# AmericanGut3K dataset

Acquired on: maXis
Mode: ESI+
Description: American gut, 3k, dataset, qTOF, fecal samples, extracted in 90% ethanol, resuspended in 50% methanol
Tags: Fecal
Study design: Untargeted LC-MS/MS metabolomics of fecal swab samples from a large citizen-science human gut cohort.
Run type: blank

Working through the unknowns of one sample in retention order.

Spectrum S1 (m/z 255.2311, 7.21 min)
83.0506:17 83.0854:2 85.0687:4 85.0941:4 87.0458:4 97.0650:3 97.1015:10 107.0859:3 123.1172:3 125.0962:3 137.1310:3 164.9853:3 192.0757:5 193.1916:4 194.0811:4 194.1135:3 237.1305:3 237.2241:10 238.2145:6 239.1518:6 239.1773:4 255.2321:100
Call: Tentative composition C16H31O2+.

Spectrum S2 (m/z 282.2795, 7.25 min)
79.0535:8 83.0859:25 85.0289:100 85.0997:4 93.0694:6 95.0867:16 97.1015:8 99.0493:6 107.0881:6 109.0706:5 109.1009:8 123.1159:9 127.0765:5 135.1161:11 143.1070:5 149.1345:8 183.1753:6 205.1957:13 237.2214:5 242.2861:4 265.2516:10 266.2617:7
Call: The ion is C18H36NO+.

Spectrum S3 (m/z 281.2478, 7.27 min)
81.0713:3 83.0854:8[C6H11+] 85.0280:28[C4H5O2+] 86.0316:2 93.0706:2[C7H9+] 95.0858:3[C7H11+] 97.0644:3[C6H9O+] 97.1017:4[C7H13+] 99.0439:2[C5H7O2+] 107.0881:4 113.0597:6[C6H9O2+] 125.1336:2 135.1147:5 137.1303:3 149.1330:2[C11H17+] 165.1634:2[C12H21+] 205.1900:2 221.2268:2[C16H29+ loss of C2H4O2] 223.2092:2 263.2385:2 265.2486:3 281.2468:100[precursor]
Call: Ion C18H33O2+, likely [M+H]+ of C18H32O2; structure open. Estimated probability 0.78.
Structure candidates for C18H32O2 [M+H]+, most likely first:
- CCCCCCCCCCCCC1CC(=O)C=C(C)O1 (in silico): 0.14
- 5,5-dihexylcyclohexane-1,3-dione, CCCCCCC1(CCCCCC)CC(=O)CC(=O)C1: 0.04
- not listed: 0.82

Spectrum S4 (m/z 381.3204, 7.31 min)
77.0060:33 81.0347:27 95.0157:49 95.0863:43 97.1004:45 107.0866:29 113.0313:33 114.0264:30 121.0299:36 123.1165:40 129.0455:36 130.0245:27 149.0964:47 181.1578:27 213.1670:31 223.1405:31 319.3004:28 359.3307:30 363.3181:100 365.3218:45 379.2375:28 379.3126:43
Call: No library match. No formula scored well. By mass alone: 149.0964 C10H13O+, 123.1165 C9H15+, 97.1004 C7H13+, 95.0863 C7H11+.

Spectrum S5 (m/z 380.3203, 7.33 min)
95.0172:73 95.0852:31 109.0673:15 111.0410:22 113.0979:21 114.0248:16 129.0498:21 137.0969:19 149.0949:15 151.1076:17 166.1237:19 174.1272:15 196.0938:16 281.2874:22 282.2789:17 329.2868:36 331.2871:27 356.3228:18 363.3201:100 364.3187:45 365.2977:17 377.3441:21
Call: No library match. No formula scored well. By mass alone: 174.1272 C12H16N+, 95.0852 C7H11+.

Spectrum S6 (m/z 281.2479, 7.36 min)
81.0685:7 83.0862:8[C6H11+] 85.0289:45[C4H5O2+] 85.0663:3 86.0333:3 95.0857:5[C7H11+] 97.0652:5[C6H9O+] 97.1028:3 101.0614:3 109.1027:7 111.0819:3 113.0618:4 121.1002:4[C9H13+] 123.1162:4[C9H15+] 127.0782:4 135.1152:3 149.1335:3 205.1953:4[C15H25+ loss of C3H8O2] 223.2023:6 241.2586:4 265.2514:4 281.2471:100[precursor]
Call: The ion is C18H33O2+. A better scan would help confirm this. Estimated probability 0.96.

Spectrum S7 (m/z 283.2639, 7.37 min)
81.0695:3[C6H9+] 83.0851:5[C6H11+] 85.0292:11[C4H5O2+] 85.0655:2[C5H9O+] 85.1023:3 93.0715:2 95.0847:5[C7H11+] 97.0640:2[C6H9O+] 97.1027:3 101.0604:4[C5H9O2+] 109.1008:4[C8H13+] 111.1127:2 121.1017:3[C9H13+] 123.1169:2[C9H15+] 135.1124:2 136.1207:2 149.1311:2[C11H17+] 225.2230:2 247.2401:3[C18H31+ loss of 2 H2O] 265.2531:5[C18H33O+ loss of H2O] 281.2479:15 283.2629:100[precursor]
Call: Tentative composition C18H35O2+. Estimated probability 0.79.

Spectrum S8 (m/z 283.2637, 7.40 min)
81.0702:5[C6H9+] 83.0870:4 85.0290:9[C4H5O2+] 85.1015:2[C6H13+] 95.0862:10[C7H11+] 97.0674:3 97.1005:3[C7H13+] 101.0598:4[C5H9O2+] 107.0847:1[C8H11+] 109.1020:2 121.1028:2 123.1138:2 125.0942:2 135.1183:2 149.1330:4[C11H17+] 207.2112:3[C15H27+ loss of C3H8O2] 239.2258:1 241.2572:2 247.2406:5[C18H31+ loss of 2 H2O] 265.2525:9[C18H33O+ loss of H2O] 281.2502:12 283.2632:100[precursor]
Call: Ion C18H35O2+, likely [M+H]+ of C18H34O2; structure open. Estimated probability 0.96.

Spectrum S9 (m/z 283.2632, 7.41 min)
81.0703:3[C6H9+] 83.0866:5 85.0280:9[C4H5O2+] 85.1013:2[C6H13+] 95.0844:4[C7H11+] 97.1024:3 101.0599:2[C5H9O2+] 109.1010:2[C8H13+] 113.0601:2[C6H9O2+] 121.1006:2[C9H13+] 123.1178:1 125.1333:2 135.1132:3 137.1326:2[C10H17+] 149.1320:3[C11H17+] 150.1317:1 207.2129:1 247.2378:3 265.2516:9[C18H33O+ loss of H2O] 266.2532:2 281.2471:11 283.2631:100[precursor]
Call: The ion is C18H35O2+. Estimated probability 1.00.

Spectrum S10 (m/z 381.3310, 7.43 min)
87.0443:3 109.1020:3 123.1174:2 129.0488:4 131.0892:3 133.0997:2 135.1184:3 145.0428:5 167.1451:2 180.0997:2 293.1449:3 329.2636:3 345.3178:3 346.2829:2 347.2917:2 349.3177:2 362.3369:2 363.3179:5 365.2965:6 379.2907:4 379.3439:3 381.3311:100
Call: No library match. No formula scored well. By mass alone: 123.1174 C9H15+, 87.0443 C4H7O2+.

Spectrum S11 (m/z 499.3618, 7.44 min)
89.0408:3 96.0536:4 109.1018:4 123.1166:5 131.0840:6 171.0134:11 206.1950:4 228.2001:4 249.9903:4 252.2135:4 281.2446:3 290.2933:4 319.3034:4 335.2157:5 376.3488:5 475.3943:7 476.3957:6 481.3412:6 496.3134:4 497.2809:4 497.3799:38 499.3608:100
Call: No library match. No formula scored well. By mass alone: 123.1166 C9H15+, 109.1018 C8H13+.

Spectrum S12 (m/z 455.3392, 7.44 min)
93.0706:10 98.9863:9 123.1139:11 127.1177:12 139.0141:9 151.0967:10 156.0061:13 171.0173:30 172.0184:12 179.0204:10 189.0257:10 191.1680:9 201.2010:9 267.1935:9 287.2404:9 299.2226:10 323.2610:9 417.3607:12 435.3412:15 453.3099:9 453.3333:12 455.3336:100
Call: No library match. No formula scored well. By mass alone: 93.0706 C7H9+.

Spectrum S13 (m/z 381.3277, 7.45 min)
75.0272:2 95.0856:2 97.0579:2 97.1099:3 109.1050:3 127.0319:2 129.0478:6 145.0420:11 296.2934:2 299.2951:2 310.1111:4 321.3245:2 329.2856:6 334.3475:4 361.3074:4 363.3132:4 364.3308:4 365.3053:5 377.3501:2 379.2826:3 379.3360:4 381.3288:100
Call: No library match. No formula scored well. By mass alone: 95.0856 C7H11+.

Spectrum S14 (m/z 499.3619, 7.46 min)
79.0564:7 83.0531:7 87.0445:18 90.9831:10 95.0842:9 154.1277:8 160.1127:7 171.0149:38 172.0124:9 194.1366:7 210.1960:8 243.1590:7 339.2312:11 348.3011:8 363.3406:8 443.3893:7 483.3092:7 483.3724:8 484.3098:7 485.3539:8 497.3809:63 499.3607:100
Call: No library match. No formula scored well. By mass alone: 160.1127 C11H14N+, 87.0445 C4H7O2+.

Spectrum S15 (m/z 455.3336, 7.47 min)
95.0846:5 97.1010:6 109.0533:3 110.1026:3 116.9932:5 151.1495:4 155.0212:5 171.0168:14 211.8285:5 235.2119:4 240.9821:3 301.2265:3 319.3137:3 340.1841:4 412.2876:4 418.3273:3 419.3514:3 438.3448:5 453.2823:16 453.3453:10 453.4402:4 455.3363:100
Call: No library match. No formula scored well. By mass alone: 97.1010 C7H13+, 95.0846 C7H11+.

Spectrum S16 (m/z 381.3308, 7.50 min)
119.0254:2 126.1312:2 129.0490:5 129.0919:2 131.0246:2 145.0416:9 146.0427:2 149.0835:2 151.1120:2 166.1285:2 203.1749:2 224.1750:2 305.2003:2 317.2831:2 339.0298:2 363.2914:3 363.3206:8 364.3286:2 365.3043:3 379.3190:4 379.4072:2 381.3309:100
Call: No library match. No formula scored well. Precursor loses H2O to 363.3206. By mass alone: 151.1120 C10H15O+.

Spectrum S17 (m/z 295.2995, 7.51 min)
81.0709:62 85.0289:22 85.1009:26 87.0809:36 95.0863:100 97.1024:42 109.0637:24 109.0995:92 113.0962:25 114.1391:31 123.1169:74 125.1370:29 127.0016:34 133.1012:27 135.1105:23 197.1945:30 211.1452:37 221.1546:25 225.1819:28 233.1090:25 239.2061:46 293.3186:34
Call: Tentatively the lipid FOH 20:2 (C20H38O, [M+H]+).

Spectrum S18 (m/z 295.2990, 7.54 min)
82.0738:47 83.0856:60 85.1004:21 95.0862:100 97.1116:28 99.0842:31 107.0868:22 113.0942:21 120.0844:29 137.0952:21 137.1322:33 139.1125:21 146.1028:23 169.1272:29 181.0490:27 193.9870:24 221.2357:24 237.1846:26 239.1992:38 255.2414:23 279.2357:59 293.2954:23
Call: Tentative composition C20H39O+.

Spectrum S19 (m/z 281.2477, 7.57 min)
81.0705:1[C6H9+] 83.0860:3[C6H11+] 85.0289:33[C4H5O2+] 85.1017:2[C6H13+] 86.0324:2 95.0852:1[C7H11+] 97.1011:3[C7H13+] 109.1015:2[C8H13+] 111.1175:3[C8H15+] 113.0613:2 121.1030:2 123.1179:2 125.1337:1 127.0747:1 205.1954:6[C15H25+ loss of C3H8O2] 223.2053:3[C15H27O+ loss of C3H6O] 237.2206:2[C16H29O+ loss of C2H4O] 239.2318:2 263.2438:2 281.2475:100[precursor]
Call: Ion C18H33O2+, likely [M+H]+ of C18H32O2; structure open. Estimated probability 0.82.
Structure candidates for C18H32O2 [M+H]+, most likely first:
- CCCCCCCCCCCCC1CC(=O)C=C(C)O1 (in silico): 0.14
- 5,5-dihexylcyclohexane-1,3-dione, CCCCCCC1(CCCCCC)CC(=O)CC(=O)C1: 0.04
- not listed: 0.82

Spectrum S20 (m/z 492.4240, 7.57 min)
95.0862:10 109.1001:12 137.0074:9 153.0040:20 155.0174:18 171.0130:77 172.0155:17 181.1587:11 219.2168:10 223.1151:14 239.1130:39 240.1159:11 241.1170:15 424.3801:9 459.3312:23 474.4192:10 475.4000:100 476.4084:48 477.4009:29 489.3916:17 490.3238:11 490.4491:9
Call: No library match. No formula scored well. By mass alone: 109.1001 C8H13+, 95.0862 C7H11+.

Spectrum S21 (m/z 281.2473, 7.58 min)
81.0693:1 83.0859:2[C6H11+] 85.0289:31[C4H5O2+] 86.0300:1 93.0701:1 95.0874:2 97.1018:2[C7H13+] 107.0879:2 109.1000:2[C8H13+] 111.1177:2 113.0586:4[C6H9O2+] 123.1180:2 149.1308:2 205.1951:6[C15H25+ loss of C3H8O2] 221.2275:1 223.2036:4 237.2226:3 239.2360:3[C16H31O+ loss of C2H2O] 241.2518:1 245.2268:1[C18H29+ loss of 2 H2O] 264.2399:1 281.2476:100[precursor]
Call: Ion C18H33O2+, likely [M+H]+ of C18H32O2; structure open. Estimated probability 0.82.
Structure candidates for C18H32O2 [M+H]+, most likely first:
- CCCCCCCCCCCCC1CC(=O)C=C(C)O1 (in silico): 0.14
- 5,5-dihexylcyclohexane-1,3-dione, CCCCCCC1(CCCCCC)CC(=O)CC(=O)C1: 0.04
- not listed: 0.82

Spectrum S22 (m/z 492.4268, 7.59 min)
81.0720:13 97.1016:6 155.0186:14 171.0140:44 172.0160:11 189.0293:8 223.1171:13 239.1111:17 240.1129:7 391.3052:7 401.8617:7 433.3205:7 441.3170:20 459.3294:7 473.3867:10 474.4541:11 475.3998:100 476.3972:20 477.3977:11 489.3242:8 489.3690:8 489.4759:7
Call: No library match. No formula scored well. Precursor loses NH3 to 475.3998. By mass alone: 97.1016 C7H13+.
